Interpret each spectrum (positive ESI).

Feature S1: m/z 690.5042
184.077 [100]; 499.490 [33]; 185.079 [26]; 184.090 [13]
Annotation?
Ion C37H73NO8P+, likely [M+H]+ of C37H72NO8P; structure open. Class: Glycerophospholipids. Estimated probability 0.90. Eluted at 303 s.
Peak formulas, by exact mass: 499.490: C35H63O+ (C2H10NO7P lost); 184.077: C12H10NO+

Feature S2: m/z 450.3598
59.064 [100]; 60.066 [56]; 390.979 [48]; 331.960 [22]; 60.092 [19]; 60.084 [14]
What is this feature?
Ion formula probably C27H48NO4+. Eluted at 245 s.

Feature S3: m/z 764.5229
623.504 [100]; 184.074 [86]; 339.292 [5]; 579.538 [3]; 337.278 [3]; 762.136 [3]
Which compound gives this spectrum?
The ion is C43H75NO8P+. Class: Glycerophospholipids. This scan alone may not settle the call. Estimated probability 0.91. Eluted at 363 s.
Peak formulas, by exact mass: 623.504: C41H67O4+ (C2H8NO4P lost); 184.074: C5H15NO4P+

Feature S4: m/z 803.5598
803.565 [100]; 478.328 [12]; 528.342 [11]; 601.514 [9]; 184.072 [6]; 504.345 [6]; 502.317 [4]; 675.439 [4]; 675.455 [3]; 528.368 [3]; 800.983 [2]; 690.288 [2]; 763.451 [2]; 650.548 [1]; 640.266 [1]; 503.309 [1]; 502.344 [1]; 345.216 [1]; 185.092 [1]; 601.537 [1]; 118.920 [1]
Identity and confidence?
A weak lead: PS 37:2, C43H80NO10P, [M+H]+. What was isolated is the M+1 isotope of that ion. Estimated probability 0.56. Eluted at 384 s.

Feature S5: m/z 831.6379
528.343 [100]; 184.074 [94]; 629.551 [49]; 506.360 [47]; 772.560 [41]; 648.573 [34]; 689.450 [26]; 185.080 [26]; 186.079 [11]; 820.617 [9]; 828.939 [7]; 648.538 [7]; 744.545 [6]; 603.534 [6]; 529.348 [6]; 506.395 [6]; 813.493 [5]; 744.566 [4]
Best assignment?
Ion formula probably C47H89N2NaO6P+. This scan alone may not settle the call. Estimated probability 0.87. Eluted at 419 s.
Peak formulas, by exact mass: 772.560: C44H80NNaO6P+ (C3H9N lost); 744.566: C43H80NNaO5P+ (C4H9NO lost); 528.343: C26H52NNaO6P+

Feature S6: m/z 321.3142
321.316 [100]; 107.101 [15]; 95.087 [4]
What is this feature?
The ion is C22H41O+. This scan alone may not settle the call. Eluted at 272 s.

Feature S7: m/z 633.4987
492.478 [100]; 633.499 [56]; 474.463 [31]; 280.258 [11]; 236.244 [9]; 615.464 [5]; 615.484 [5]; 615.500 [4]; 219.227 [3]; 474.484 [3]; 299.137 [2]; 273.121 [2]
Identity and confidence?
Likely the lipid PE-Cer 32:1;O2 (C34H69N2O6P, [M+H]+). Estimated probability 0.79. Eluted at 312 s.
Peak formulas, by exact mass: 633.499: C34H70N2O6P+ precursor; 615.484: C34H68N2O5P+ (H2O lost); 492.478: C32H62NO2+ (C2H8NO4P lost)

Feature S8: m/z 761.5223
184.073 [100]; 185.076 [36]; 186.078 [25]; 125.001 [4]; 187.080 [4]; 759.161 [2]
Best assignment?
Likely the lipid SM 38:8;O3 (C43H73N2O7P, [M+H]+). Estimated probability 0.74. Eluted at 373 s.
Peak formulas, by exact mass: 184.073: C5H15NO4P+

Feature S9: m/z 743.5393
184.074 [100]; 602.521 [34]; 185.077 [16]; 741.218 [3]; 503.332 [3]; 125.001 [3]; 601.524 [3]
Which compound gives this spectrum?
The ion is C41H77NO8P+. Class: Glycerophospholipids. What was isolated is the M+1 isotope of that ion. Estimated probability 0.97. Eluted at 392 s.

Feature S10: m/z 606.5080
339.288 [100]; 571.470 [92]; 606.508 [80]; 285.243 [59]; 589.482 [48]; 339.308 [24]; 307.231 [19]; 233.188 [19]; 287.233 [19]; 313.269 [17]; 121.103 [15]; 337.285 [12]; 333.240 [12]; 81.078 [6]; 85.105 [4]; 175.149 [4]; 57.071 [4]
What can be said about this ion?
The ion is C37H68NO5+. This scan alone may not settle the call. Eluted at 420 s.

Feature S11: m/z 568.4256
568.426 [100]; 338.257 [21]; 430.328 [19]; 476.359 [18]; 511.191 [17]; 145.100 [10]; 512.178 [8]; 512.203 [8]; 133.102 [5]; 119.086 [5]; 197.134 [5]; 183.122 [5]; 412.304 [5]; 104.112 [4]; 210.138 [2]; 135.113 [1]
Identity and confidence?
Fragments with one fitting formula: 135.113 C5H15N2O2+, 119.086 C9H11+. Eluted at 280 s.

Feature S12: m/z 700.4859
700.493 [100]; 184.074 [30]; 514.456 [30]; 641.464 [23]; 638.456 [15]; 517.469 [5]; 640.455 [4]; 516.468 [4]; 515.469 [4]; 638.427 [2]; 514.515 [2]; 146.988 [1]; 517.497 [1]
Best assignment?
Ion formula probably C36H72NNaO8P+. Class: Glycerophospholipids. This scan alone may not settle the call. Estimated probability 0.86. Eluted at 305 s.
Peak formulas, by exact mass: 700.493: C36H72NNaO8P+ precursor; 515.469: C31H63O5+ (C5H9NNaO3P lost)

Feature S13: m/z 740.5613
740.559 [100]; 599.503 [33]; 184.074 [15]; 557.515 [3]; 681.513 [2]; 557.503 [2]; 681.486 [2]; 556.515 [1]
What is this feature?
Ion formula probably C42H79NO7P+. This scan alone may not settle the call. Estimated probability 0.84. Eluted at 360 s.
Peak formulas, by exact mass: 740.559: C42H79NO7P+ precursor; 681.486: C39H70O7P+ (C3H9N lost); 599.503: C39H67O4+ (C3H12NO3P lost); 184.074: C5H15NO4P+

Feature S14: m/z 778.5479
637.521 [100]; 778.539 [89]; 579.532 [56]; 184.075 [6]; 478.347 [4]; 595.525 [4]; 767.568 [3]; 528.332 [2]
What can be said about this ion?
Ion formula probably C41H79NO10P+. What was isolated is the M+2 isotope of that ion. Estimated probability 0.61. Eluted at 391 s.

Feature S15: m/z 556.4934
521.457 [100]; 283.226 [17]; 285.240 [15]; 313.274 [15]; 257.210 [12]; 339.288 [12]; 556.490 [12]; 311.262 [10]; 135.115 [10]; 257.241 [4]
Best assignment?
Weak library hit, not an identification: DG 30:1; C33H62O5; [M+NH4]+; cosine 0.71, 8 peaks. Tentative formulas, best first: C33H66NO5+ 0.62. Under C33H66NO5+: peaks explained: 521.457 C33H61O4+, 313.274 C19H37O3+, 283.226 C17H31O3+. Neutral losses: H2O + NH3 to 521.457. Eluted at 415 s.

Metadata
Species named by the depositors: Homo sapiens/Rattus norvegicus
Study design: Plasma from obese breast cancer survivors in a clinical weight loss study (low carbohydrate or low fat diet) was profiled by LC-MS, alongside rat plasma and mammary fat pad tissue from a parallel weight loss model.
Run details: method: QTOF positive mode
Study: Metabolomics Workbench ST000661 - GNPS - CHOICE clinical weight loss study
Keywords: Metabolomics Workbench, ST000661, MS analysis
